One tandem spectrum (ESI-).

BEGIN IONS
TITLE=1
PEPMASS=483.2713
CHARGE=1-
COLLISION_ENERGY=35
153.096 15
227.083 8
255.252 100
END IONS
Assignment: Tentative composition C22H44O9P-. This scan alone may not settle the call. Much of the strong signal is not assigned to this ion. Elutes at 2441 s.

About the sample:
Listed for the study as a whole: Jatropha curcas, blank sample
MS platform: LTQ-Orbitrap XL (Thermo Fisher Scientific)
Run details: tissue: fruit; organism: Jatropha curcas; dev stage: stage 2; isolate: KDRI2022_SE15_JC0002
Dataset: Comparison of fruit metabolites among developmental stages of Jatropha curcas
